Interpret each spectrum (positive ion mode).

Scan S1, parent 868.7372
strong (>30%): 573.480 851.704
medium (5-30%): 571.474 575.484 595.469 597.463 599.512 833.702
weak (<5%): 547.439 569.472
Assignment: Composition C55H98NO6+; not identified further. This scan alone may not settle the call. Retention 26.4 min.

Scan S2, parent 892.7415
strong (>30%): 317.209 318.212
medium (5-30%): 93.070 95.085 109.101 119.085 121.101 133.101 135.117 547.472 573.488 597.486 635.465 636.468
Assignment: Composition C57H98NO6+; not identified further. Retention 26.3 min.

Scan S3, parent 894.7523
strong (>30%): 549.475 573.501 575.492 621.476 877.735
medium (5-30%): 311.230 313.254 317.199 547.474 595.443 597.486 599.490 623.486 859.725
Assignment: Tentative composition C57H100NO6+. Retention 26.8 min.
Fragment ions: 621.476 = C40H63NO4+• | 599.490 = C38H65NO4+• | 597.486 = C39H65O4+ | 575.492 = C36H65NO4+• | 573.501 = C41H65O+ | 549.475 = C34H63NO4+• | 313.254 = C22H33O+

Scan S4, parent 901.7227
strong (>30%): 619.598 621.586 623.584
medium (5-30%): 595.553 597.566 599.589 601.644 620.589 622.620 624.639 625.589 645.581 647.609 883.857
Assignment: Composition C57H98NaO6+; not identified further. This scan alone may not settle the call. Retention 27.0 min.

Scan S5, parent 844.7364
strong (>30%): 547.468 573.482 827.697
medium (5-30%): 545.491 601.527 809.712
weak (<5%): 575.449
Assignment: Composition C53H98NO6+; not identified further. This scan alone may not settle the call. Retention 26.6 min.

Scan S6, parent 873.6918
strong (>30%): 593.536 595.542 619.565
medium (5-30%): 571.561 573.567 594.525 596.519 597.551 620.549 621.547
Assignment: Composition C55H94NaO6+; not identified further. This scan alone may not settle the call. Retention 26.3 min.
Fragment ions: 621.547 = C39H73O5+

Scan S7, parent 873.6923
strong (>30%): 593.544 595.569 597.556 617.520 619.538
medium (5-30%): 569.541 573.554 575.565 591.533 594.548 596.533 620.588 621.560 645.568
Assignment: Composition C55H94NaO6+; not identified further. This scan alone may not settle the call. Retention 26.5 min.

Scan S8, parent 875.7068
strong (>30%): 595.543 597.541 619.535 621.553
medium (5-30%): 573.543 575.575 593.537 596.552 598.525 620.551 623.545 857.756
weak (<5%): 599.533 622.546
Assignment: Composition C55H96NaO6+; not identified further. This scan alone may not settle the call. Retention 26.8 min.

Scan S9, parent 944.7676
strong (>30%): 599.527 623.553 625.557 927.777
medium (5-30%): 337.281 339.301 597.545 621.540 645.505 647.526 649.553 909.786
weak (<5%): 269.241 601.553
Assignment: Tentative composition C61H102NO6+. This scan alone may not settle the call. Retention 26.6 min.
Fragment ions: 649.553 = C44H73O3+ | 647.526 = C40H71O6+ | 625.557 = C42H73O3+ | 623.553 = C46H71+ | 621.540 = C46H69+ | 597.545 = C37H73O5+

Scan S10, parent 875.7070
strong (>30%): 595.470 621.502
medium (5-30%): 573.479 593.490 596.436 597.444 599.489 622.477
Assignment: Tentative composition C55H96NaO6+. Retention 26.7 min.

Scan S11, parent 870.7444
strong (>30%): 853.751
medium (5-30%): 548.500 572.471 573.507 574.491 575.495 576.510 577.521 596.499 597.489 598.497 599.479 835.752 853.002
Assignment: Composition C55H98NO6+; not identified further. What was isolated is the M+2 isotope of that ion. Retention 26.5 min.

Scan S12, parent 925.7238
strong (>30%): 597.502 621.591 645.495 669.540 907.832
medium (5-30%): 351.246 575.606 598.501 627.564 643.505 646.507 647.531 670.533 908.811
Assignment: C59H98NaO6+; most likely C59H98O6 as [M+Na]+. No structure assigned. This scan alone may not settle the call. Retention 26.9 min.
Fragment ions: 670.533 = C46H70O3+• | 669.540 = C41H74NaO5+ | 643.505 = C42H68NaO3+

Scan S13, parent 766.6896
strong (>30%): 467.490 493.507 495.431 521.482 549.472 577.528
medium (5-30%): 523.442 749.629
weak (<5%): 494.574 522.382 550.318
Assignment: Composition C47H92NO6+; not identified further. This scan alone may not settle the call. Retention 26.5 min.

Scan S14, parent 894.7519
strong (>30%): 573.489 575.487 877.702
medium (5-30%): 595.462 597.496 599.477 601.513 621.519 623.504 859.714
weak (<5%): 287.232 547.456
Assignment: Composition C57H100NO6+; not identified further. This scan alone may not settle the call. Retention 26.6 min.

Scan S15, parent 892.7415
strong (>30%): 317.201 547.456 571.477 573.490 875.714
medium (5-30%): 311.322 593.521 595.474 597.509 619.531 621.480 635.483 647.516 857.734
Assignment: Tentative composition C57H98NO6+. This scan alone may not settle the call. Retention 26.3 min.
Fragment ions: 875.714 = C57H95O6+ loss of NH3 | 619.531 = C39H71O5+ | 597.509 = C36H69O6+ | 595.474 = C39H63O4+ | 571.477 = C40H61NO+•

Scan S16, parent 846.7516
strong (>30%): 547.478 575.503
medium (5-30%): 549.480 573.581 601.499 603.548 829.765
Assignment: Composition C53H100NO6+; not identified further. Likely class: Glycerolipids. This scan alone may not settle the call. Retention 27.1 min.
Fragment ions: 575.503 = C37H67O4+

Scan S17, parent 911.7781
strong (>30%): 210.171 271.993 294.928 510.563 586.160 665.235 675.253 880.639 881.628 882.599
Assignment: Tentative composition C57H103N2O6+. This ion alone may not settle the call. Retention 26.7 min.

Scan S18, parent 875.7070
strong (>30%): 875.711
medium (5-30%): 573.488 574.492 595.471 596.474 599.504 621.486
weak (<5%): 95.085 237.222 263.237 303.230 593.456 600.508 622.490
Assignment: Tentative composition C55H96NaO6+. Retention 26.7 min.
Fragment ions: 875.711 = C55H96NaO6+ (precursor) | 599.504 = C39H67O4+ | 573.488 = C37H65O4+ | 303.230 = C18H32NaO2+ | 263.237 = C18H31O+ | 237.222 = C16H29O+ | 95.085 = C7H11+

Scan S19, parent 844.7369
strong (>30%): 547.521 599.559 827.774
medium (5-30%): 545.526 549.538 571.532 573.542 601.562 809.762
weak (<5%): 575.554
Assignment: Composition C53H98NO6+; not identified further. This scan alone may not settle the call. Retention 26.7 min.

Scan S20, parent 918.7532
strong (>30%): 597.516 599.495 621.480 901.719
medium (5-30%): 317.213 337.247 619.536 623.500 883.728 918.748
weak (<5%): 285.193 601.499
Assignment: Composition C59H100NO6+; not identified further. Retention 26.2 min.

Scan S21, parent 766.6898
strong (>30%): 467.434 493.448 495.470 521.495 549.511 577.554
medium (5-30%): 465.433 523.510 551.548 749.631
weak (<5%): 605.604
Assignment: Tentative composition C47H92NO6+. This scan alone may not settle the call. Retention 26.6 min.
Fragment ions: 605.604 = C44H77+ | 577.554 = C38H73O3+ | 523.510 = C34H67O3+ | 521.495 = C34H65O3+

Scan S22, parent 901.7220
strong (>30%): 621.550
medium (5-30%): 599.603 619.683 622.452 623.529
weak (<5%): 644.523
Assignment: Composition C57H98NaO6+; not identified further. This scan alone may not settle the call. Retention 26.8 min.

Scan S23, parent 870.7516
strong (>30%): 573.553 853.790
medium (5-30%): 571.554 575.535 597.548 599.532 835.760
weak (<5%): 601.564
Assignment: Composition C55H100NO6+; not identified further. This scan alone may not settle the call. Some main peaks are unassigned, so the spectrum may be mixed. Retention 26.8 min.

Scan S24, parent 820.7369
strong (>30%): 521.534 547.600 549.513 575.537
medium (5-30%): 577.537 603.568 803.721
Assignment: Tentative composition C51H98NO6+. Retention 27.1 min.

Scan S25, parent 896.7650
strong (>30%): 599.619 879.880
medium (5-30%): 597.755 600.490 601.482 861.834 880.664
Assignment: Composition C57H102NO6+; not identified further. This scan alone may not settle the call. Some main peaks are unassigned, so the spectrum may be mixed. Retention 26.7 min.

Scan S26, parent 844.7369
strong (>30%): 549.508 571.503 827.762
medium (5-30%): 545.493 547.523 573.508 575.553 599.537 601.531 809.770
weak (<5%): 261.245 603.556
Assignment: Tentative composition C53H98NO6+. Some main peaks are unassigned, so the spectrum may be mixed. Retention 26.9 min.

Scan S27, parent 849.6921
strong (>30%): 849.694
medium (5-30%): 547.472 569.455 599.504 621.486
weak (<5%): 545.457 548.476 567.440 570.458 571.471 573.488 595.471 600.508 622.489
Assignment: Tentative composition C53H94NaO6+. Retention 26.7 min.
Fragment ions: 849.694 = C53H94NaO6+ (precursor) | 621.486 = C39H66NaO4+ | 599.504 = C39H67O4+ | 573.488 = C37H65O4+ | 547.472 = C35H63O4+ | 545.457 = C35H61O4+

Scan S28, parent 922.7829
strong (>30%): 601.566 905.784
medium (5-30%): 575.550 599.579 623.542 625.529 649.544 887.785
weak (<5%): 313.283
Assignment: Composition C59H104NO6+; not identified further. This scan alone may not settle the call. Retention 27.1 min.
Fragment ions: 905.784 = C59H103NO5+• | 649.544 = C43H71NO3+• | 623.542 = C42H71O3+

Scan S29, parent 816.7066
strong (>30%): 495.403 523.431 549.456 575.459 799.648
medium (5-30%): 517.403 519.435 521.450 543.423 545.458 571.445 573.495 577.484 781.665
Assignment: Tentative composition C51H94NO6+. Retention 26.4 min.

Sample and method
Instrument: LTQ Velos ETD
Run type: pooled QC
Method: LC-MS/MS lipidomics positive mode
Title: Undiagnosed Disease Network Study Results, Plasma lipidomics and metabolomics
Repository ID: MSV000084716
